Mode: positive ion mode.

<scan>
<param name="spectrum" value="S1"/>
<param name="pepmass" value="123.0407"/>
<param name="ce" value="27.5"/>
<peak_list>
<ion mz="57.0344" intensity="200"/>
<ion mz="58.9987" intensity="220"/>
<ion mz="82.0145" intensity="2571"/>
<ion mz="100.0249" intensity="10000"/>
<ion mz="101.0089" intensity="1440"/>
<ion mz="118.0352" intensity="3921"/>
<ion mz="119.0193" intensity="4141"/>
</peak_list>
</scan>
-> Reads as magnesium adduct ion (MgC4H7N2O+).

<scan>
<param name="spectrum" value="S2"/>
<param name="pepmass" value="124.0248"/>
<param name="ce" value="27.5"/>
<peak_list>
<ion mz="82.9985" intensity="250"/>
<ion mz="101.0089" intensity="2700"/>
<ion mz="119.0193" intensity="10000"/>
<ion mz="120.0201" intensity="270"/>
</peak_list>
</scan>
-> Reads as magnesium adduct ion (MgC4H6NO2+).

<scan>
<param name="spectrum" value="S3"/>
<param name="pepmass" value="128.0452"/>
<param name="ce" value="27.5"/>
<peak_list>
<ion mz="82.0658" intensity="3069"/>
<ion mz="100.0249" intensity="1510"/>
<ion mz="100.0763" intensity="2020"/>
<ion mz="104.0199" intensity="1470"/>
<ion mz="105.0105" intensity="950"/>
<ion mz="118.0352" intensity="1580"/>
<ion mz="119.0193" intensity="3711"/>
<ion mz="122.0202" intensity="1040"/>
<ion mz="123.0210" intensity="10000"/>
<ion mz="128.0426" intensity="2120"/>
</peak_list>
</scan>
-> Unknown.

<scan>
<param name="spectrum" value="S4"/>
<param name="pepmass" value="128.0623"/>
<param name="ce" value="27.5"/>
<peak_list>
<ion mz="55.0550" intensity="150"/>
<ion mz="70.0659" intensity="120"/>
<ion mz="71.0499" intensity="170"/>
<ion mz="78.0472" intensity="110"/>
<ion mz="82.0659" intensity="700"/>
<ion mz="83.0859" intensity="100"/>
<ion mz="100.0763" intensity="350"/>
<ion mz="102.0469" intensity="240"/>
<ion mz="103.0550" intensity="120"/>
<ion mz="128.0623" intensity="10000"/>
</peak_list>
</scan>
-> No annotation.

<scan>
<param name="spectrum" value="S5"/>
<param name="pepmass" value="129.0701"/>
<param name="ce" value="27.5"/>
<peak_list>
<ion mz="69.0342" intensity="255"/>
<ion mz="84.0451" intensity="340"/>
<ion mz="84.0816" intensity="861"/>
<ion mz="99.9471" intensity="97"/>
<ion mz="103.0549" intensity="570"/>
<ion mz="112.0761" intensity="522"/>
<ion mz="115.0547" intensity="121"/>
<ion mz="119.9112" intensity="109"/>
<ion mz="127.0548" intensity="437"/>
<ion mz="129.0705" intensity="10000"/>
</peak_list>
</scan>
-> By mass alone: 127.0548 C10H7+, 115.0547 C9H7+, 103.0549 C8H7+.

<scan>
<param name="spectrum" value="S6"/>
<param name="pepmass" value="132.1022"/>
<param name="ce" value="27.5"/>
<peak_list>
<ion mz="69.0708" intensity="420" ann="C5H9+ (loss of CH5NO2)"/>
<ion mz="86.0971" intensity="10000" ann="C5H12N+ (loss of CH2O2)"/>
</peak_list>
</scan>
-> Tentatively Leucine, CC(C)CC(N)C(=O)O or a related isomer (C6H13NO2, [M+H]+).
Possible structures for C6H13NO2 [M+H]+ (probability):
- Leucine, CC(C)CC(N)C(=O)O (0.56)
- Isoleucine, CCC(C)C(N)C(=O)O (0.08)
- not listed (0.36)

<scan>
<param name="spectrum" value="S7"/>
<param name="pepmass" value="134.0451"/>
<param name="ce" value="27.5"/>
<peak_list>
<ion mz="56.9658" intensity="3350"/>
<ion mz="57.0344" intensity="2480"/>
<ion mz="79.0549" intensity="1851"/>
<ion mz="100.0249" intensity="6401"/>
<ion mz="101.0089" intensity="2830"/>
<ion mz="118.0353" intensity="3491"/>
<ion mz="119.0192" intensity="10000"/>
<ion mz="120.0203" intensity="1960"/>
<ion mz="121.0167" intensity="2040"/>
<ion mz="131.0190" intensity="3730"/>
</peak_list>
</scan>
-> Unknown.

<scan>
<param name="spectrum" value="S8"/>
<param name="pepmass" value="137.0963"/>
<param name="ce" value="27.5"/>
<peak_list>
<ion mz="67.0551" intensity="3279" ann="C5H7+ (loss of C4H6O)"/>
<ion mz="81.0707" intensity="1650" ann="C6H9+ (loss of C3H4O)"/>
<ion mz="91.0549" intensity="1770" ann="C7H7+ (loss of C2H6O)"/>
<ion mz="95.0862" intensity="1570" ann="C7H11+ (loss of C2H2O)"/>
<ion mz="107.0496" intensity="2000" ann="C7H7O+ (loss of C2H6)"/>
<ion mz="109.1017" intensity="3479" ann="C8H13+ (loss of CO)"/>
<ion mz="119.0860" intensity="1851" ann="C9H11+ (loss of H2O)"/>
<ion mz="122.0366" intensity="1750"/>
<ion mz="122.0729" intensity="10000" ann="C8H10O+•"/>
<ion mz="137.0963" intensity="9399" ann="precursor"/>
</peak_list>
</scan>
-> C9H13O+; most likely C9H12O as [M+H]+. No structure assigned.
Possible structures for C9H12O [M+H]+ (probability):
- 2,4,4-trimethylcyclohexa-2,5-dien-1-one, CC1=CC(C)(C)C=CC1=O (0.22)
- 2,3,6-Trimethylphenol, Cc1ccc(C)c(O)c1C (0.15)
- 2,3,5-trimethylphenol, Cc1cc(C)c(C)c(O)c1 (0.09)
- 2,3,4-trimethylcyclohexa-2,5-dien-1-one, CC1=C(C)C(C)C=CC1=O (0.06)
- 3,4,5-trimethylphenol, Cc1cc(O)cc(C)c1C (0.06)
- not listed (0.42)

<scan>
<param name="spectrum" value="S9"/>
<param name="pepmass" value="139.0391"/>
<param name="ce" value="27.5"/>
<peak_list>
<ion mz="55.0551" intensity="1170" ann="C4H7+ (loss of C3O3)"/>
<ion mz="65.0395" intensity="8428" ann="C5H5+ (loss of C2H2O3)"/>
<ion mz="68.9980" intensity="2340" ann="C3HO2+ (loss of C4H6O)"/>
<ion mz="81.0343" intensity="1541" ann="C5H5O+ (loss of C2H2O2)"/>
<ion mz="83.0498" intensity="1760" ann="C5H7O+ (loss of C2O2)"/>
<ion mz="93.0341" intensity="1220" ann="C6H5O+ (loss of CH2O2)"/>
<ion mz="98.9759" intensity="1300"/>
<ion mz="111.0445" intensity="10000" ann="C6H7O2+ (loss of CO)"/>
<ion mz="121.0290" intensity="1639" ann="C7H5O2+ (loss of H2O)"/>
<ion mz="139.0392" intensity="4351" ann="precursor"/>
</peak_list>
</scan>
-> C7H7O3+; most likely C7H6O3 as [M+H]+. No structure assigned.
Possible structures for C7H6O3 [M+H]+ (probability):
- 3,6-dihydroxycyclohepta-2,4,6-trien-1-one, O=c1cc(O)ccc(O)c1 (0.13)
- 6-methyl-4-oxopyran-2-carbaldehyde, Cc1cc(=O)cc(C=O)o1 (0.10)
- 2-ethenyl-3-hydroxypyran-4-one, C=Cc1occc(=O)c1O (0.06)
- 3-ethenyl-4-hydroxypyran-2-one, C=Cc1c(O)ccoc1=O (0.04)
- not listed (0.67)

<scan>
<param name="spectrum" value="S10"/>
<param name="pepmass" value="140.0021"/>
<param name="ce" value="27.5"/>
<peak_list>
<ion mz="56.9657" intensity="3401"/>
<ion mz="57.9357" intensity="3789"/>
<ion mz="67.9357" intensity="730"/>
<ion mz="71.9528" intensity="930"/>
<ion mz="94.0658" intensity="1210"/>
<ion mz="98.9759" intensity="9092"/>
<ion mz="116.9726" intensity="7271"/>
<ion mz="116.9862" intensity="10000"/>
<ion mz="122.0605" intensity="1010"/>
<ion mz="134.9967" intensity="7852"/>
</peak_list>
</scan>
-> Likely inorganic or metal-containing ion.

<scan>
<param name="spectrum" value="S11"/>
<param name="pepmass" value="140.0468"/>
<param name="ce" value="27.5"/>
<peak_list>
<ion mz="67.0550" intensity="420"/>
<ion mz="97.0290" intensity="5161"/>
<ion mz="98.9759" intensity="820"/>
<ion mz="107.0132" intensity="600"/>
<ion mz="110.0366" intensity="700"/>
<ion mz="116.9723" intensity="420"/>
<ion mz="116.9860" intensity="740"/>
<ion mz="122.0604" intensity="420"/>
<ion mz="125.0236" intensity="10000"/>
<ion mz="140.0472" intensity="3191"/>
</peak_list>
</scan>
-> Formula candidates: C3H11NO3P+, score 0.21. By mass alone: 125.0236 C6H5O3+, 97.0290 C5H5O2+.

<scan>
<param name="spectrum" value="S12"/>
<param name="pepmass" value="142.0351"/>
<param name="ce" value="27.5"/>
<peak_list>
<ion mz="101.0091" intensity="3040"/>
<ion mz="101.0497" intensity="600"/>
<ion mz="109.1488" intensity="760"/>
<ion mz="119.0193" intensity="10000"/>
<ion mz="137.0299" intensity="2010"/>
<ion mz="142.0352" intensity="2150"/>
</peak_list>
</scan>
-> Reads as magnesium adduct ion (MgC4H8NO3+).

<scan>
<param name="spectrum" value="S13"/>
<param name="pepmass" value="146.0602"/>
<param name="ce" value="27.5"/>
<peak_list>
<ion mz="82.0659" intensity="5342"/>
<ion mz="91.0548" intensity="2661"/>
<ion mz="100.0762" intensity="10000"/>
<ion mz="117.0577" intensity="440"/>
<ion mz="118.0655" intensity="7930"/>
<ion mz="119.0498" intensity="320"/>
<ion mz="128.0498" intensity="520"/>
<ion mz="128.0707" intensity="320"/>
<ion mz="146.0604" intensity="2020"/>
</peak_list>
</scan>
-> Ion formula C9H8NO+; adduct and structure open.

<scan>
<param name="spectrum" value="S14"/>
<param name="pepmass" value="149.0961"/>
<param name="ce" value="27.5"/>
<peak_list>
<ion mz="65.0395" intensity="9170" ann="C5H5+ (loss of C5H8O)"/>
<ion mz="79.0549" intensity="3770" ann="C6H7+ (loss of C4H6O)"/>
<ion mz="91.0548" intensity="7034" ann="C7H7+ (loss of C3H6O)"/>
<ion mz="93.0705" intensity="5756" ann="C7H9+ (loss of C3H4O)"/>
<ion mz="103.0547" intensity="2777" ann="C8H7+ (loss of C2H6O)"/>
<ion mz="105.0704" intensity="5419" ann="C8H9+ (loss of C2H4O)"/>
<ion mz="107.0859" intensity="2742" ann="C8H11+ (loss of C2H2O)"/>
<ion mz="121.0287" intensity="10000"/>
<ion mz="121.1015" intensity="4528" ann="C9H13+ (loss of CO)"/>
<ion mz="149.0963" intensity="7827" ann="precursor"/>
</peak_list>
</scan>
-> Ion formula C10H13O+; adduct and structure open.

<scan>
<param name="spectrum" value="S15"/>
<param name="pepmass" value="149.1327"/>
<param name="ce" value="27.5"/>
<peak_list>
<ion mz="65.0394" intensity="8723" ann="C5H5+ (loss of C6H12)"/>
<ion mz="79.0550" intensity="3019" ann="C6H7+ (loss of C5H10)"/>
<ion mz="81.0706" intensity="2496" ann="C6H9+ (loss of C5H8)"/>
<ion mz="91.0549" intensity="4588" ann="C7H7+ (loss of C4H10)"/>
<ion mz="93.0705" intensity="8567" ann="C7H9+ (loss of C4H8)"/>
<ion mz="107.0860" intensity="6446" ann="C8H11+ (loss of C3H6)"/>
<ion mz="121.0287" intensity="10000"/>
<ion mz="121.0398" intensity="2580"/>
<ion mz="121.1015" intensity="2716" ann="C9H13+ (loss of C2H4)"/>
<ion mz="149.1325" intensity="2261" ann="precursor"/>
</peak_list>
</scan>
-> Ion formula C11H17+; adduct and structure open.

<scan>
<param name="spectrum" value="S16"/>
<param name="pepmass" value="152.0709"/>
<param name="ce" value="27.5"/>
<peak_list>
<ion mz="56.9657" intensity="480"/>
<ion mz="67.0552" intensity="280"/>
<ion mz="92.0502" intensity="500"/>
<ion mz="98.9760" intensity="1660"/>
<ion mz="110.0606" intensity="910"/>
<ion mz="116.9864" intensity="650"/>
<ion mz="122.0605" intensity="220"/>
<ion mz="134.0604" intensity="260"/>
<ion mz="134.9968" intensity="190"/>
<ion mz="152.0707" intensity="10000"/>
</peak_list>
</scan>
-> C8H10NO2+; most likely C8H9NO2 as [M+H]+. No structure assigned.

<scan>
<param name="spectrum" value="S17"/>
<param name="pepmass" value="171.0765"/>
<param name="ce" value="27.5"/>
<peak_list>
<ion mz="65.0395" intensity="250"/>
<ion mz="95.0609" intensity="870" ann="C5H7N2+ (loss of C2H4O3)"/>
<ion mz="96.0688" intensity="6729"/>
<ion mz="97.0768" intensity="890" ann="C5H9N2+ (loss of C2H2O3)"/>
<ion mz="111.0444" intensity="710" ann="C6H7O2+ (loss of CH4N2O)"/>
<ion mz="119.0193" intensity="290"/>
<ion mz="125.0712" intensity="6040" ann="C6H9N2O+ (loss of CH2O2)"/>
<ion mz="139.0392" intensity="650"/>
<ion mz="153.0763" intensity="210"/>
<ion mz="171.0766" intensity="10000" ann="precursor"/>
</peak_list>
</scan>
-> [M+H]+ of C7H10N2O3; best candidate, uncertain: 1-methyl-5-imidazolelactic acid, Cn1cncc1CC(O)C(=O)O.
Possible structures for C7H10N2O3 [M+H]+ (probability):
- 1-methyl-5-imidazolelactic acid, Cn1cncc1CC(O)C(=O)O (0.53)
- 2-hydroxy-3-(1-methylimidazol-4-yl)propanoic acid, Cn1cnc(CC(O)C(=O)O)c1 (0.07)
- not listed (0.40)

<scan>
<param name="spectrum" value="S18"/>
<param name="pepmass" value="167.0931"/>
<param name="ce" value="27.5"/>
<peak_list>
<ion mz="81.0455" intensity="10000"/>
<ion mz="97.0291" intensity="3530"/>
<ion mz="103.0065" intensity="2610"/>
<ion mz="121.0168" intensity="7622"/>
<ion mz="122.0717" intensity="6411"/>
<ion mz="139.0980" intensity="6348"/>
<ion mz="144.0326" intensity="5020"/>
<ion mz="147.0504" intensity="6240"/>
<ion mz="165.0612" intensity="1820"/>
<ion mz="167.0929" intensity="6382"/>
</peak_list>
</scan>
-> Tentative composition C7H11N4O+. This spectrum alone may not be enough to confirm it. Some main peaks are unassigned, so the spectrum may be mixed.

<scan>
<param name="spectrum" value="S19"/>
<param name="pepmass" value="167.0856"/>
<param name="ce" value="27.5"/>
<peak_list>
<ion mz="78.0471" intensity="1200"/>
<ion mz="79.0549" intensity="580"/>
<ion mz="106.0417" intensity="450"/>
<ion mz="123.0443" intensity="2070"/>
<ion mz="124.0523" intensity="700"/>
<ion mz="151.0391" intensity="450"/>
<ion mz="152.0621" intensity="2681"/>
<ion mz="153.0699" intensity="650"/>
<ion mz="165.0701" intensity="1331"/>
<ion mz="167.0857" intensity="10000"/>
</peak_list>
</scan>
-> Ion formula C13H11+; adduct and structure open.

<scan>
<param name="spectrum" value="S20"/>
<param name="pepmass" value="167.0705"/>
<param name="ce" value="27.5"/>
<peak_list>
<ion mz="78.0472" intensity="510" ann="C6H6+•"/>
<ion mz="79.0550" intensity="1270" ann="C6H7+ (loss of C3H4O3)"/>
<ion mz="91.0549" intensity="910" ann="C7H7+ (loss of C2H4O3)"/>
<ion mz="93.0705" intensity="1370" ann="C7H9+ (loss of C2H2O3)"/>
<ion mz="95.0497" intensity="430" ann="C6H7O+ (loss of C3H4O2)"/>
<ion mz="121.0288" intensity="810" ann="C7H5O2+ (loss of C2H6O)"/>
<ion mz="121.0652" intensity="1090" ann="C8H9O+ (loss of CH2O2)"/>
<ion mz="123.0444" intensity="910" ann="C7H7O2+ (loss of C2H4O)"/>
<ion mz="149.0599" intensity="670" ann="C9H9O2+ (loss of H2O)"/>
<ion mz="167.0706" intensity="10000" ann="precursor"/>
</peak_list>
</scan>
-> C9H11O3+; most likely C9H10O3 as [M+H]+. No structure assigned.

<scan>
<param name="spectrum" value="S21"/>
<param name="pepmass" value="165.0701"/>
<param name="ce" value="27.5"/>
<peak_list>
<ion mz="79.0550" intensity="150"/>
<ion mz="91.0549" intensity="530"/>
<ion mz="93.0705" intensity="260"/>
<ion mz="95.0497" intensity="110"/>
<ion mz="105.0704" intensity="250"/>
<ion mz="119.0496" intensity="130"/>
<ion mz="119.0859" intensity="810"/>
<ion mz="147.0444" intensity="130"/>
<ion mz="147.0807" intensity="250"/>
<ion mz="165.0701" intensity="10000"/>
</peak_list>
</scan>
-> By mass alone: 91.0549 C7H7+.

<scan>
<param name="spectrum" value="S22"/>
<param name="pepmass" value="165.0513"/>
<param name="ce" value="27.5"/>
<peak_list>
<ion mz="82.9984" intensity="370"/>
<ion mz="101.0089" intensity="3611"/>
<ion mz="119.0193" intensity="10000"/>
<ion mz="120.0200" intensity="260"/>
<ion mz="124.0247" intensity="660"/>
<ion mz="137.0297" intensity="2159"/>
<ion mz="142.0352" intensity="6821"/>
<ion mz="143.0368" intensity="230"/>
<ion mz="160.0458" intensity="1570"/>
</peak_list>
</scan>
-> Reads as magnesium adduct ion (MgC6H9N2O2+).

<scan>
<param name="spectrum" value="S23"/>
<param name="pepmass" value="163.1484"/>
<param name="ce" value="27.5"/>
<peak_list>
<ion mz="79.0550" intensity="4031" ann="C6H7+ (loss of C6H12)"/>
<ion mz="81.0707" intensity="6362" ann="C6H9+ (loss of C6H10)"/>
<ion mz="91.0549" intensity="2040" ann="C7H7+ (loss of C5H12)"/>
<ion mz="93.0705" intensity="3169" ann="C7H9+ (loss of C5H10)"/>
<ion mz="103.0548" intensity="8872"/>
<ion mz="107.0861" intensity="8921" ann="C8H11+ (loss of C4H8)"/>
<ion mz="121.1015" intensity="2000" ann="C9H13+ (loss of C3H6)"/>
<ion mz="131.0494" intensity="10000"/>
<ion mz="135.0443" intensity="2180"/>
<ion mz="163.1484" intensity="2991" ann="precursor"/>
</peak_list>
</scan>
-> Ion formula C12H19+; adduct and structure open.

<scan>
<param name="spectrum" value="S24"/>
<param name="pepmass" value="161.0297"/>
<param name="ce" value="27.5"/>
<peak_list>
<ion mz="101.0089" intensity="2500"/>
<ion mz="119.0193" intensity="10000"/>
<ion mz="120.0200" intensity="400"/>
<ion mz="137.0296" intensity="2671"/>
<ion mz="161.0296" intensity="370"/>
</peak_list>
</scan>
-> Reads as magnesium adduct ion (MgC4H9O5+).

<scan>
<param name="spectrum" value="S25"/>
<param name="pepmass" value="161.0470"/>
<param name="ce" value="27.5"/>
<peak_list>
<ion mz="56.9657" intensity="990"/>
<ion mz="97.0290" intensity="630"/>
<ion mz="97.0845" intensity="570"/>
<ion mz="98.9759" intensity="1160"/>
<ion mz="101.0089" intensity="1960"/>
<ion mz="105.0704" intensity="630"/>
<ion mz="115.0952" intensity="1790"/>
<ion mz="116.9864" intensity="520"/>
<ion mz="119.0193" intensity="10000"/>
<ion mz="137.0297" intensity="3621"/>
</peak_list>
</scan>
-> By mass alone: 97.0290 C5H5O2+.

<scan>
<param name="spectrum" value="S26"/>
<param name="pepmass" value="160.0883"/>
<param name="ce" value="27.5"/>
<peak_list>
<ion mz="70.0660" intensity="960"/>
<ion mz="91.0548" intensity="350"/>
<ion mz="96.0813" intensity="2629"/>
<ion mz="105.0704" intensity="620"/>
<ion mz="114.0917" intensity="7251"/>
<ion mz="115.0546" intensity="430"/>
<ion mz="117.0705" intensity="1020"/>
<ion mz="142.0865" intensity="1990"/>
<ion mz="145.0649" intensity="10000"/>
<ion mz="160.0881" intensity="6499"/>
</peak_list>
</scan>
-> By mass alone: 145.0649 C10H9O+, 117.0705 C9H9+, 105.0704 C8H9+, 96.0813 C6H10N+.

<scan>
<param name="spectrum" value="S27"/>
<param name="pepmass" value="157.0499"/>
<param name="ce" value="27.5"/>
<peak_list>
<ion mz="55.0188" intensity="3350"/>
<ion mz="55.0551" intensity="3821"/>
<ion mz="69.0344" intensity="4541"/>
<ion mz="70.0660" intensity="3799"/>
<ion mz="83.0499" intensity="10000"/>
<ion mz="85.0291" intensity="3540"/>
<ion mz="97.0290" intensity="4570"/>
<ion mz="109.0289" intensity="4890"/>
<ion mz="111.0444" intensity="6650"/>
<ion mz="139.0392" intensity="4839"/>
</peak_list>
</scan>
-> Precursor loses H2O to 139.0392, CH2O2 to 111.0444, C2H4O2 to 97.0290, C2H2O3 to 83.0499. By mass alone: 139.0392 C7H7O3+, 111.0444 C6H7O2+, 109.0289 C6H5O2+, 97.0290 C5H5O2+, 85.0291 C4H5O2+.

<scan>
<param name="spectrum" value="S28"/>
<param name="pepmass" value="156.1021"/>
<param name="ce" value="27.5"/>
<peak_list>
<ion mz="70.9587" intensity="5620"/>
<ion mz="72.9380" intensity="4189"/>
<ion mz="110.0605" intensity="4451" ann="C6H8NO+ (loss of C2H6O)"/>
<ion mz="110.0969" intensity="2561" ann="C7H12N+ (loss of CH2O2)"/>
<ion mz="111.0809" intensity="2720" ann="C7H11O+ (loss of CH3NO)"/>
<ion mz="126.0917" intensity="4751" ann="C7H12NO+ (loss of CH2O)"/>
<ion mz="132.9585" intensity="6689"/>
<ion mz="138.0915" intensity="8960" ann="C8H12NO+ (loss of H2O)"/>
<ion mz="150.9690" intensity="10000"/>
<ion mz="156.1023" intensity="6670" ann="precursor"/>
</peak_list>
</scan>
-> Ion formula C8H14NO2+; adduct and structure open.

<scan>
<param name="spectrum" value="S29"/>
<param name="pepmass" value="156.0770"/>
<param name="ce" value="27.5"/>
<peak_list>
<ion mz="70.0660" intensity="550" ann="C4H8N+ (loss of C2H2N2O2)"/>
<ion mz="83.0611" intensity="1150" ann="C4H7N2+ from *Cc1c[nH]cn1"/>
<ion mz="93.0454" intensity="710" ann="C5H5N2+ (loss of CH5NO2)"/>
<ion mz="95.0610" intensity="760" ann="C5H7N2+ (loss of CH3NO2)"/>
<ion mz="96.0813" intensity="2300"/>
<ion mz="110.0717" intensity="10000" ann="C5H8N3+ histidine immonium"/>
<ion mz="119.0193" intensity="550"/>
<ion mz="128.1072" intensity="520"/>
<ion mz="150.9690" intensity="510"/>
<ion mz="156.0768" intensity="790" ann="precursor"/>
</peak_list>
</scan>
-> Likely histidine, NC(Cc1c[nH]cn1)C(=O)O (C6H9N3O2, [M+H]+).
Possible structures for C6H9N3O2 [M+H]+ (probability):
- histidine, NC(Cc1c[nH]cn1)C(=O)O (0.85)
- not listed (0.15)

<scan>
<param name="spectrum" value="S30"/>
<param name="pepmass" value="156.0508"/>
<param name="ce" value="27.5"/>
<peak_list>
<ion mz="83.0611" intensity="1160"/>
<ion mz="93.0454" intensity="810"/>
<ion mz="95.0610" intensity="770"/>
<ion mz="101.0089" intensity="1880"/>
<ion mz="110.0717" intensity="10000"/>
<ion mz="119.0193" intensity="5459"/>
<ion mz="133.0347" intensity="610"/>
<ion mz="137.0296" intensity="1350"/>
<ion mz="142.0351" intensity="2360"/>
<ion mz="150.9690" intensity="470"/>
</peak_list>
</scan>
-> Reads as magnesium adduct ion (MgC5H10NO3+).

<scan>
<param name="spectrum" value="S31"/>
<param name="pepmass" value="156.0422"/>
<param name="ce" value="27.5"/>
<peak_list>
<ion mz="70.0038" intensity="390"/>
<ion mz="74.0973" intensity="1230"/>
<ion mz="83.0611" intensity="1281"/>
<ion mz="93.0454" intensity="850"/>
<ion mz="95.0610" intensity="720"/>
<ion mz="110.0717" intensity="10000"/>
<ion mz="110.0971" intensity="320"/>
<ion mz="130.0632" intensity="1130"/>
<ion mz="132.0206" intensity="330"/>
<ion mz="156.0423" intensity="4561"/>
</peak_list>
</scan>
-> No annotation.

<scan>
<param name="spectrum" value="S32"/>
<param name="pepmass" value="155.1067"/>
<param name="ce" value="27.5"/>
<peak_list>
<ion mz="55.0551" intensity="2871" ann="C4H7+"/>
<ion mz="67.0551" intensity="9648" ann="C5H7+ (loss of C4H8O2)"/>
<ion mz="71.0136" intensity="2190" ann="C3H3O2+ (loss of C6H12)"/>
<ion mz="71.0500" intensity="7808" ann="C4H7O+ (loss of C5H8O)"/>
<ion mz="72.9379" intensity="4041"/>
<ion mz="81.0706" intensity="4951" ann="C6H9+ (loss of C3H6O2)"/>
<ion mz="95.0497" intensity="2529" ann="C6H7O+ (loss of C3H8O)"/>
<ion mz="95.0861" intensity="7642" ann="C7H11+ (loss of C2H4O2)"/>
<ion mz="99.0446" intensity="5972" ann="C5H7O2+ (loss of C4H8)"/>
<ion mz="109.1016" intensity="10000" ann="C8H13+ (loss of CH2O2)"/>
</peak_list>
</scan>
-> C9H15O2+; most likely C9H14O2 as [M+H]+. No structure assigned.
Possible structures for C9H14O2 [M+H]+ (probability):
- 5-pent-1-enyloxolan-2-one, CCCC=CC1CCC(=O)O1 (0.20)
- not listed (0.80)

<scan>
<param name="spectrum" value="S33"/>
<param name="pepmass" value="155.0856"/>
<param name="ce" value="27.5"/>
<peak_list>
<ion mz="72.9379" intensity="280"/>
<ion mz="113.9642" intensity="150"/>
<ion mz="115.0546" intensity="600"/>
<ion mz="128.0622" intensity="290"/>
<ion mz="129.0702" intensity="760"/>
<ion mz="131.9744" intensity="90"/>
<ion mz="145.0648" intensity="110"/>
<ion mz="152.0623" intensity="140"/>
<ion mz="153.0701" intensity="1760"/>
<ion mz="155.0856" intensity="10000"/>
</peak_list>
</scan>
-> Ion formula C12H11+; adduct and structure open.

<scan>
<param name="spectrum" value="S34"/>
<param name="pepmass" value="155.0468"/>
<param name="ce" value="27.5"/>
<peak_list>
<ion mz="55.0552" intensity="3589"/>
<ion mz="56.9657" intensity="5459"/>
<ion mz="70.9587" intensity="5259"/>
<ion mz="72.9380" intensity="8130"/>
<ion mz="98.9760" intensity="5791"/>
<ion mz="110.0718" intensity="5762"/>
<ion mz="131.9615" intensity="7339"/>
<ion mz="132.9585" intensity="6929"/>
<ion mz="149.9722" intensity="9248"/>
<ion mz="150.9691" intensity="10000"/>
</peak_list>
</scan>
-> Tentative composition C4H12O4P+. This spectrum alone may not be enough to confirm it. Some main peaks are unassigned, so the spectrum may be mixed.

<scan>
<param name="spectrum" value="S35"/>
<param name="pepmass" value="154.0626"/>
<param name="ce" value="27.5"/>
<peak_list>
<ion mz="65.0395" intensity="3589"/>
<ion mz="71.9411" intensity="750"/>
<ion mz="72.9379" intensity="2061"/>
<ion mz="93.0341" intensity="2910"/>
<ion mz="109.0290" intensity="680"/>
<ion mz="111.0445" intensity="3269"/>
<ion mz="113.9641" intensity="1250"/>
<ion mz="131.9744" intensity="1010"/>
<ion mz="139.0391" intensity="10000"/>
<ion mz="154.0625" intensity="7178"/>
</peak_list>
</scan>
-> By mass alone: 139.0391 C7H7O3+, 111.0445 C6H7O2+, 109.0290 C6H5O2+, 93.0341 C6H5O+.

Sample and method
Organism listed for the study: Laurus nobilis
Instrument: Q Exactive
Study: Reference metabolome of Laurus nobilis, several tissues, redundant spectra removed
